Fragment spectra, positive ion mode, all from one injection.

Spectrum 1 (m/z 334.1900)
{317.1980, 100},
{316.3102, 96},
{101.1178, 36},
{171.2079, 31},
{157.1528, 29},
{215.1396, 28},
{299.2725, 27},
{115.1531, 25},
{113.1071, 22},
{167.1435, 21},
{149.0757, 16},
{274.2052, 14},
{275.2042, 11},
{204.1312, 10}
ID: Fragments with one fitting formula: 167.1435 C11H19O+, 113.1071 C6H13N2+. No confident formula. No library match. Retention 994 s.

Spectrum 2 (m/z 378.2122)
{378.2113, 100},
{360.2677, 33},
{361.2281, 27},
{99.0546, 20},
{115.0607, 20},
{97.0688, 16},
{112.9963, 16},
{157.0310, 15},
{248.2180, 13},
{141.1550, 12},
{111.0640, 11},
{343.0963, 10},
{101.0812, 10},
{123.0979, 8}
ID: No confident formula. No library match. Retention 987 s.

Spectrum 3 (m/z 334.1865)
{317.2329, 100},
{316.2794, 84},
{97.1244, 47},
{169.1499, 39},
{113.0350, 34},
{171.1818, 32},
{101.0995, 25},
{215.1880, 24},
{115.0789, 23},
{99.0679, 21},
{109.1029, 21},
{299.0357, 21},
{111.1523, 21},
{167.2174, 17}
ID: Fragments with one fitting formula: 113.0350 C4H5N2O2+. No confident formula. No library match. Retention 1006 s.

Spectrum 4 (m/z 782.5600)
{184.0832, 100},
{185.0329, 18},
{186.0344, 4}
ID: Best ion formula, uncertain: C44H79NO8P+. What was isolated is the M+2 isotope of that ion. Retention 1047 s.

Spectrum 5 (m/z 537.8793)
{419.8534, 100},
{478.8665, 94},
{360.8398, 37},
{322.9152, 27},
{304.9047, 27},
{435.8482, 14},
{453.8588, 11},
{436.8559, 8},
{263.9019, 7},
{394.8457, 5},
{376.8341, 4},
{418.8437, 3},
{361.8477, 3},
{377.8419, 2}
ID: Reads as inorganic or metal-containing ion. Retention 997 s.

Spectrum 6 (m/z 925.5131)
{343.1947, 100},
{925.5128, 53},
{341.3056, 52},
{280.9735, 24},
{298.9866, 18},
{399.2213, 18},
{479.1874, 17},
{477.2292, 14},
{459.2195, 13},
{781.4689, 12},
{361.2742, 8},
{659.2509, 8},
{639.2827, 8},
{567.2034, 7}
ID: Best ion formula, uncertain: C48H77O17+. This scan alone may not settle the call. Retention 1027 s.

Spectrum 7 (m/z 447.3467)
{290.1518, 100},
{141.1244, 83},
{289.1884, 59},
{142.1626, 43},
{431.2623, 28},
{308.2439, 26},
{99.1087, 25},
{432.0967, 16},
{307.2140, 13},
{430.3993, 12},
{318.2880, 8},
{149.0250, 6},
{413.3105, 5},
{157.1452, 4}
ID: Best ion formula, uncertain: C28H47O4+. Some main peaks are unassigned, so the spectrum may be mixed. Retention 987 s.

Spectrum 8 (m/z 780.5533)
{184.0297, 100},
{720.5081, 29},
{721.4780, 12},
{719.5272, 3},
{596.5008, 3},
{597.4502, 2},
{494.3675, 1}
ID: Best ion formula, uncertain: C44H79NO8P+. This scan alone may not settle the call. Retention 1038 s.

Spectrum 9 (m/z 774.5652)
{184.0374, 100} "C4H11NO5P+",
{774.5616, 21} "C42H81NO9P+ (precursor)",
{756.6316, 15},
{757.5673, 14},
{715.4485, 3},
{644.3950, 2},
{714.3542, 2},
{739.4836, 2},
{502.3008, 2},
{589.5518, 2},
{716.6271, 2},
{730.6097, 1},
{731.4606, 1},
{755.9140, 1}
ID: Best ion formula, uncertain: C42H81NO9P+. Class: Glycerophospholipids. This scan alone may not settle the call. Retention 1009 s.

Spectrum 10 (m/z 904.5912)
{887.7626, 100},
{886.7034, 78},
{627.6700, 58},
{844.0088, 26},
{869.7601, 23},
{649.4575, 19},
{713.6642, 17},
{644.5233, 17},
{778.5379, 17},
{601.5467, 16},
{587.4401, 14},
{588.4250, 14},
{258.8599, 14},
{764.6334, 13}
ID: Best ion formula, uncertain: C47H87NO13P+. Retention 1029 s.

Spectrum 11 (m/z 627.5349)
{341.3055, 100} "C21H41O3+",
{627.5348, 39} "C41H71O4+ (precursor)",
{95.0853, 31} "C7H11+",
{119.0855, 24} "C9H11+",
{203.1797, 21} "C15H23+",
{133.1012, 20} "C10H13+",
{91.0540, 19} "C7H7+",
{105.0697, 17} "C8H9+",
{109.1011, 17} "C8H13+",
{93.0697, 11} "C7H9+",
{395.3159, 10} "C24H43O4+",
{97.1009, 10} "C7H13+",
{123.1169, 10} "C9H15+",
{131.0857, 8} "C10H11+"
ID: Best ion formula, uncertain: C41H71O4+. Retention 1026 s.

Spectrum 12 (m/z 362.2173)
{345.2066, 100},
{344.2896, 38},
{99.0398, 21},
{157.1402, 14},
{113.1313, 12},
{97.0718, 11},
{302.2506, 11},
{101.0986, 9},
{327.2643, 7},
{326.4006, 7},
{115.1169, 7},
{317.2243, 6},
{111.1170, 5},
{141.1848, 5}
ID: Ion formula C17H32NO7+; adduct and structure open. This scan alone may not settle the call. Some main peaks are unassigned, so the spectrum may be mixed. Retention 985 s.

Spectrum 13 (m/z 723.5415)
{540.4758, 100},
{664.4683, 39} "C36H68NNaO6P+ (loss of C3H9N)",
{146.9820, 12} "C2H5NaO4P+",
{723.5425, 4} "C39H77N2NaO6P+ (precursor)",
{500.4831, 3},
{518.4938, 3},
{541.4767, 2},
{665.4722, 1}
ID: A weak lead: SM 34:2;O2, C39H77N2O6P, [M+Na]+. Retention 983 s.

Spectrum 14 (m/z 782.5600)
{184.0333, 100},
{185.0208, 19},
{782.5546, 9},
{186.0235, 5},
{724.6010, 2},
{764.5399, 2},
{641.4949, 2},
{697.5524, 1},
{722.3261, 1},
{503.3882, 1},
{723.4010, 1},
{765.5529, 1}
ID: Best ion formula, uncertain: C44H79NO8P+. What was isolated is the M+2 isotope of that ion. Retention 978 s.

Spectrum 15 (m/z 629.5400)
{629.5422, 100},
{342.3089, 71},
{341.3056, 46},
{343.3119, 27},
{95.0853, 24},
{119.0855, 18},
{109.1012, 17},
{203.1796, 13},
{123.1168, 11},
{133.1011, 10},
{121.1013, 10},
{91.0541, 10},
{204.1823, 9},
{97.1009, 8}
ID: Best ion formula, uncertain: C41H71O4+. What was isolated is the M+2 isotope of that ion. Retention 1024 s.

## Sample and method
Sample origin: Homo sapiens
Instrument: LTQ Velos ETD
Study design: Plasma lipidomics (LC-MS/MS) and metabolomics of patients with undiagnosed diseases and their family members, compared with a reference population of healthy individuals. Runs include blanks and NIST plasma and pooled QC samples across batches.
Sample metadata: material: blood plasma; clinical group: undiagnosed disease network participant (proband or relative); method: LC-MS/MS lipidomics, positive mode
Project: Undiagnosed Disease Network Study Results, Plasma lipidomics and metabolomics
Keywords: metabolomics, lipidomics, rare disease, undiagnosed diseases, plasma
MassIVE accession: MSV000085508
